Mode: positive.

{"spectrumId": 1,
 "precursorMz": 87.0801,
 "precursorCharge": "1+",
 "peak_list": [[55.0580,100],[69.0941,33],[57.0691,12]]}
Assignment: Ion formula C5H11O+; adduct and structure open. This scan alone may not settle the call. Much of the strong signal is not assigned to this ion. Retention 823 s.

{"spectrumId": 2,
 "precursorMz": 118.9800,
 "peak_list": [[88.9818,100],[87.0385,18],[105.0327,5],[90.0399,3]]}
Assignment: Reads as inorganic or metal-containing ion. This scan alone may not settle the call. Retention 824 s.

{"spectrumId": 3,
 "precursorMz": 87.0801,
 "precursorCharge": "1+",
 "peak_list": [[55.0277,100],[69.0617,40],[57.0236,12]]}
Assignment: Ion formula C5H11O+; adduct and structure open. This scan alone may not settle the call. Much of the strong signal is not assigned to this ion. Retention 825 s.

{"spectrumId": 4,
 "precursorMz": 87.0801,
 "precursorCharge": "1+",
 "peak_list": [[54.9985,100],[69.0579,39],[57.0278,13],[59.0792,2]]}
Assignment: Ion formula C5H11O+; adduct and structure open. This scan alone may not settle the call. Much of the strong signal is not assigned to this ion. Retention 829 s.

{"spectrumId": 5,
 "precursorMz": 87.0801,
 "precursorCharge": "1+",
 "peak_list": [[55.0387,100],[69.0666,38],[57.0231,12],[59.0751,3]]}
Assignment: Ion formula C5H11O+; adduct and structure open. This scan alone may not settle the call. Much of the strong signal is not assigned to this ion. Retention 830 s.

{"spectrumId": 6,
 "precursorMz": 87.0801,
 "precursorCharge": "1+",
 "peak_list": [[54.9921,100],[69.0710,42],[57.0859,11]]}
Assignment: Ion formula C5H11O+; adduct and structure open. This scan alone may not settle the call. Much of the strong signal is not assigned to this ion. Retention 831 s.

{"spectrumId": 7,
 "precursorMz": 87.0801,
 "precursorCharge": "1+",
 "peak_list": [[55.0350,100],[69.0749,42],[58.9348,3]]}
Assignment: Ion formula C5H11O+; adduct and structure open. This scan alone may not settle the call. Much of the strong signal is not assigned to this ion. Retention 832 s.

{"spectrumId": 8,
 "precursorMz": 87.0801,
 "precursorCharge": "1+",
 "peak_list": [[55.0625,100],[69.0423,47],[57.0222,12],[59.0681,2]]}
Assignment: Best ion formula, uncertain: C5H11O+. This scan alone may not settle the call. Much of the strong signal is not assigned to this ion. Retention 833 s.

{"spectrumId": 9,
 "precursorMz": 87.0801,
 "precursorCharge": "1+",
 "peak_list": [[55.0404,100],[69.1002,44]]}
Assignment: Ion formula C5H11O+; adduct and structure open. This scan alone may not settle the call. Much of the strong signal is not assigned to this ion. Retention 834 s.

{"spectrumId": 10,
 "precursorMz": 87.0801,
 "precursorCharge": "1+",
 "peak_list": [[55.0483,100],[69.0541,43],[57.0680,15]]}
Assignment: Ion formula C5H11O+; adduct and structure open. This scan alone may not settle the call. Much of the strong signal is not assigned to this ion. Retention 835 s.

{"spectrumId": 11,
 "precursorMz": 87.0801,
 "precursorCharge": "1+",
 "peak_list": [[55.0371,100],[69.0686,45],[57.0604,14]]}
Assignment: Best ion formula, uncertain: C5H11O+. This scan alone may not settle the call. Much of the strong signal is not assigned to this ion. Retention 837 s.

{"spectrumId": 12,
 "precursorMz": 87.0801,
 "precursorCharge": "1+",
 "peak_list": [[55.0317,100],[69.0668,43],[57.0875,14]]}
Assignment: Ion formula C5H11O+; adduct and structure open. This scan alone may not settle the call. Much of the strong signal is not assigned to this ion. Retention 838 s.

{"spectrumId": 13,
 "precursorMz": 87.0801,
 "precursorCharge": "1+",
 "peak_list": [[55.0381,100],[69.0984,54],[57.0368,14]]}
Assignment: Best ion formula, uncertain: C5H11O+. This scan alone may not settle the call. Much of the strong signal is not assigned to this ion. Retention 839 s.

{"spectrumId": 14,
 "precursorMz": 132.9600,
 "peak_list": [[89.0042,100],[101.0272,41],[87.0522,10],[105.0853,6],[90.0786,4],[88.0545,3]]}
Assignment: Reads as inorganic or metal-containing ion. This scan alone may not settle the call. Retention 839 s.

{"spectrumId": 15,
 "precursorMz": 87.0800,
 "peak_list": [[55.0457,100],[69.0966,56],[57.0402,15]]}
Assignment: Best ion formula, uncertain: C5H11O+. This scan alone may not settle the call. Much of the strong signal is not assigned to this ion. Retention 840 s.

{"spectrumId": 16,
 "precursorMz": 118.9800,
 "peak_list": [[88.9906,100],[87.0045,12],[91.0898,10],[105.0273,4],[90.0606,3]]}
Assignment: Reads as inorganic or metal-containing ion. This scan alone may not settle the call. Retention 840 s.

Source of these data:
Organism: Homo sapiens
Acquired on: LTQ Orbitrap Velos (Thermo Scientific)
Preparation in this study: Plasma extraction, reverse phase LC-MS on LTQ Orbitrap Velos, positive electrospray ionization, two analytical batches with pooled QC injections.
Material: maternal plasma
Project: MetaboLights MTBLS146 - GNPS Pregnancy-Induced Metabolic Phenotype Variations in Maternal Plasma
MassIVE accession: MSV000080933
